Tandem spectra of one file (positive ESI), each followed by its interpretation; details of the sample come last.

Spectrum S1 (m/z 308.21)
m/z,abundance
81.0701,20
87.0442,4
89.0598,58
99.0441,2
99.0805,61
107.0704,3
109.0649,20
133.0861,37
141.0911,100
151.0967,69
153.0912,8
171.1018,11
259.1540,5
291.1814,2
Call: Fragments with one fitting formula: 99.0805 C6H11O+, 89.0598 C4H9O2+, 81.0701 C6H9+. Commonly read as 89.0598 (polyethylene glycol unit), though other structures fit. Observed at 364 s.

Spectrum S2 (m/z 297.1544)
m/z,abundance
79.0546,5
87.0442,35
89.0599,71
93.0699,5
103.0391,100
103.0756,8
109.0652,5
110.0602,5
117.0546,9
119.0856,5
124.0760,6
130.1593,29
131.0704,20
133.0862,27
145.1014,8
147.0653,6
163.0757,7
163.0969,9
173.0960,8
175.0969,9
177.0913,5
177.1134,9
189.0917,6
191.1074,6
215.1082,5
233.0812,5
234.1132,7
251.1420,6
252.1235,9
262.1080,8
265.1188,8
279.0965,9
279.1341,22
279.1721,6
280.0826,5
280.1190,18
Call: Fragments with one fitting formula: 163.0969 C7H15O4+, 147.0653 C6H11O4+, 133.0862 C6H13O3+, 131.0704 C6H11O3+, 124.0760 C7H10NO+, 117.0546 C5H9O3+, 110.0602 C6H8NO+, 103.0756 C5H11O2+, 103.0391 C4H7O3+, 89.0599 C4H9O2+, 87.0442 C4H7O2+. Commonly read as 133.0862 (polyethylene glycol unit), 89.0599 (polyethylene glycol unit), though other structures fit. Observed at 178 s.

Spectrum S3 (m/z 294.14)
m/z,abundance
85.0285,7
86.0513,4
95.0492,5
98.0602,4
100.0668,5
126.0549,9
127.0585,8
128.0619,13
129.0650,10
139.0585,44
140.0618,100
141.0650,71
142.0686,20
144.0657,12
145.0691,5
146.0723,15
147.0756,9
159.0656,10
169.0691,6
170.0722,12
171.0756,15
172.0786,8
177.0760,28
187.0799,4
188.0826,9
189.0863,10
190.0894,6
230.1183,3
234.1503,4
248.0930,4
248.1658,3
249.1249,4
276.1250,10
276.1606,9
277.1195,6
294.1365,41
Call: Fragments with one fitting formula: 85.0285 C4H5O2+. Observed at 156 s.

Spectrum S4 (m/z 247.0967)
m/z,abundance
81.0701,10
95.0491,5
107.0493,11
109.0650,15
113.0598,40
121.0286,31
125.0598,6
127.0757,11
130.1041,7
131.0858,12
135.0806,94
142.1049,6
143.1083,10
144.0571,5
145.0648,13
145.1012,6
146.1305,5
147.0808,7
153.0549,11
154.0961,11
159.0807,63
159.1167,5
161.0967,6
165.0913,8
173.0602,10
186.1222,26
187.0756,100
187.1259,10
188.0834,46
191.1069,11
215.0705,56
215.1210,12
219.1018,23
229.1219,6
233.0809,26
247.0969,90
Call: Fragments with one fitting formula: 165.0913 C10H13O2+, 153.0549 C8H9O3+, 145.1012 C11H13+, 135.0806 C9H11O+, 131.0858 C10H11+, 127.0757 C7H11O2+, 125.0598 C7H9O2+, 113.0598 C6H9O2+, 109.0650 C7H9O+, 107.0493 C7H7O+, 81.0701 C6H9+. Observed at 365 s.

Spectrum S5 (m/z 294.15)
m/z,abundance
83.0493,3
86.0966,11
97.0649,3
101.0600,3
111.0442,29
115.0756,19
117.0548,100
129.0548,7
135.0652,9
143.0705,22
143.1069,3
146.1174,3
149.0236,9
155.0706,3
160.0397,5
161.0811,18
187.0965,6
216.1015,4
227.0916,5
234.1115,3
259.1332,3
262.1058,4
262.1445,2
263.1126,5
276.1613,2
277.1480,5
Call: Fragments with one fitting formula: 161.0811 C7H13O4+, 143.0705 C7H11O3+, 135.0652 C5H11O4+, 129.0548 C6H9O3+, 117.0548 C5H9O3+, 115.0756 C6H11O2+, 111.0442 C6H7O2+, 86.0966 C5H12N+. Observed at 382 s.

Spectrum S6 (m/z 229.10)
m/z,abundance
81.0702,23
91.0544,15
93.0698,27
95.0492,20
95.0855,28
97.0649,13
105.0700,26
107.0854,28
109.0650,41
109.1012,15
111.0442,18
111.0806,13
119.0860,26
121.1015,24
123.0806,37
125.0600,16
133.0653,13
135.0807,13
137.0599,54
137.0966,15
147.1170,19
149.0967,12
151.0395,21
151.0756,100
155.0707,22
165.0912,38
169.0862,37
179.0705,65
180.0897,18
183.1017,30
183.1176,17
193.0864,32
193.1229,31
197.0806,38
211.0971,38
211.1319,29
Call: Fragments with one fitting formula: 165.0912 C10H13O2+, 151.0756 C9H11O2+, 149.0967 C10H13O+, 147.1170 C11H15+, 137.0966 C9H13O+, 137.0599 C8H9O2+, 135.0807 C9H11O+, 125.0600 C7H9O2+, 123.0806 C8H11O+, 121.1015 C9H13+, 119.0860 C9H11+, 111.0806 C7H11O+, 111.0442 C6H7O2+, 109.1012 C8H13+, 109.0650 C7H9O+, 107.0854 C8H11+, 105.0700 C8H9+, 97.0649 C6H9O+, 95.0855 C7H11+, 95.0492 C6H7O+, 93.0698 C7H9+, 91.0544 C7H7+, 81.0702 C6H9+. Commonly read as 91.0544 (benzyl or tropylium), though other structures fit. Observed at 227 s.

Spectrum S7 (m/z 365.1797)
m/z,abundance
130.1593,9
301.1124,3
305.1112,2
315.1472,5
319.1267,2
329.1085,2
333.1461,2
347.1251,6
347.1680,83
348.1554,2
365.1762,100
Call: Fragments with one fitting formula: 130.1593 C8H20N+. Observed at 179 s.

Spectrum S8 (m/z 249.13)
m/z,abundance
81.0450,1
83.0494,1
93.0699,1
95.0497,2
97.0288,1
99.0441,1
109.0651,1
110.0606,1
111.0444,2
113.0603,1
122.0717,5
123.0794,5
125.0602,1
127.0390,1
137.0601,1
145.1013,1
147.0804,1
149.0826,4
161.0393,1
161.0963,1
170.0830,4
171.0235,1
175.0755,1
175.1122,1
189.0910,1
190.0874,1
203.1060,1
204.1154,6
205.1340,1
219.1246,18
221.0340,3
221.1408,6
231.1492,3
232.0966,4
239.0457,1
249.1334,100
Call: Fragments with one fitting formula: 109.0651 C7H9O+, 95.0497 C6H7O+, 83.0494 C5H7O+. Observed at 56 s.

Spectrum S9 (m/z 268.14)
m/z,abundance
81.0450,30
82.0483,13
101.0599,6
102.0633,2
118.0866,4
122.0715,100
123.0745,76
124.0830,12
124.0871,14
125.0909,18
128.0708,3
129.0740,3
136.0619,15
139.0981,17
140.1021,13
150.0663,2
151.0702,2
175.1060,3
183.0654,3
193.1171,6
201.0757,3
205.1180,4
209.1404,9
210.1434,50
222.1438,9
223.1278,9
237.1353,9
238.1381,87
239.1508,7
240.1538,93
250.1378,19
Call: Fragments with one fitting formula: 139.0981 C6H11N4+, 136.0619 C5H6N5+, 124.0871 C6H10N3+, 122.0715 C6H8N3+, 101.0599 C5H9O2+, 81.0450 C4H5N2+. Observed at 53 s.

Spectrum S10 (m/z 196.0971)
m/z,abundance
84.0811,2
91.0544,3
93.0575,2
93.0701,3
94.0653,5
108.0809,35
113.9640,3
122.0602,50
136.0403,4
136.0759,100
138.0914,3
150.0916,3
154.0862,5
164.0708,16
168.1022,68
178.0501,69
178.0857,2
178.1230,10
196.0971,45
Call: Fragments with one fitting formula: 168.1022 C9H14NO2+, 154.0862 C8H12NO2+, 136.0759 C8H10NO+, 122.0602 C7H8NO+, 108.0809 C7H10N+. Commonly read as 136.0759 (tyrosine immonium), though other structures fit. Observed at 294 s.

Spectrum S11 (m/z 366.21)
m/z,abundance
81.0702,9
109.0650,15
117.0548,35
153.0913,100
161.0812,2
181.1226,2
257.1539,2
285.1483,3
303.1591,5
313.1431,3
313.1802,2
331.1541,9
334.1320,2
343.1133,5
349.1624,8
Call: Fragments with one fitting formula: 153.0913 C9H13O2+, 117.0548 C5H9O3+, 109.0650 C7H9O+, 81.0702 C6H9+. Observed at 380 s.

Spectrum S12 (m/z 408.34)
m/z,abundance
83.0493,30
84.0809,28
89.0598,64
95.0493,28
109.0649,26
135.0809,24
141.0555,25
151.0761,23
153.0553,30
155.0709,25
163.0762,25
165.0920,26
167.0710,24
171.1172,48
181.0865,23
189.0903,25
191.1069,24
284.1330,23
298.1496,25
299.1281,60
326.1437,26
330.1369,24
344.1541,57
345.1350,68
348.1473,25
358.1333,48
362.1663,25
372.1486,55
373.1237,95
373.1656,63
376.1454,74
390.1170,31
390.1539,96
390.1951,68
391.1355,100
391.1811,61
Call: Fragments with one fitting formula: 171.1172 C13H15+, 155.0709 C8H11O3+, 135.0809 C9H11O+, 109.0649 C7H9O+, 95.0493 C6H7O+, 89.0598 C4H9O2+, 84.0809 C5H10N+, 83.0493 C5H7O+. Commonly read as 89.0598 (polyethylene glycol unit), 84.0809 (lysine or pipecolate immonium), though other structures fit. Observed at 279 s.

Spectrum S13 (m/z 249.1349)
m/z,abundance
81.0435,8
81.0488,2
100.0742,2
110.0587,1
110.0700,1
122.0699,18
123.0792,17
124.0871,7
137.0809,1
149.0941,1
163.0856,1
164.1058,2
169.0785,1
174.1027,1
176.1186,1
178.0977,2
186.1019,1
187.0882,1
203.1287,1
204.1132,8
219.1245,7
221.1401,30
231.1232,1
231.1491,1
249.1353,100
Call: Fragments with one fitting formula: 124.0871 C6H10N3+. Observed at 74 s.

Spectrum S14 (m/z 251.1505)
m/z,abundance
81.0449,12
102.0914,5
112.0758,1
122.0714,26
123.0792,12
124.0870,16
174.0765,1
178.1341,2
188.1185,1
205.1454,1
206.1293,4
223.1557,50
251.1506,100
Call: Fragments with one fitting formula: 124.0870 C6H10N3+, 122.0714 C6H8N3+, 102.0914 C5H12NO+, 81.0449 C4H5N2+. Observed at 90 s.

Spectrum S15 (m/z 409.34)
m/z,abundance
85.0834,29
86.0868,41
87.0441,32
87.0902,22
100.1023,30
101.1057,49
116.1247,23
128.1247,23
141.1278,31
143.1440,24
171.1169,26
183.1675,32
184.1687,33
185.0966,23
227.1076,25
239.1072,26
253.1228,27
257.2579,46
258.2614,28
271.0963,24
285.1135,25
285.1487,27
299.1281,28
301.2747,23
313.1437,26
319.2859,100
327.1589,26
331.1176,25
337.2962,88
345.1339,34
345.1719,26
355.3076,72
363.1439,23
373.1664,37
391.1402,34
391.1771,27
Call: Fragments with one fitting formula: 171.1169 C13H15+, 141.1278 C9H17O+, 87.0441 C4H7O2+. Observed at 324 s.

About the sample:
Source given for the study: environmental samples
Mass spectrometer: Q Exactive
Study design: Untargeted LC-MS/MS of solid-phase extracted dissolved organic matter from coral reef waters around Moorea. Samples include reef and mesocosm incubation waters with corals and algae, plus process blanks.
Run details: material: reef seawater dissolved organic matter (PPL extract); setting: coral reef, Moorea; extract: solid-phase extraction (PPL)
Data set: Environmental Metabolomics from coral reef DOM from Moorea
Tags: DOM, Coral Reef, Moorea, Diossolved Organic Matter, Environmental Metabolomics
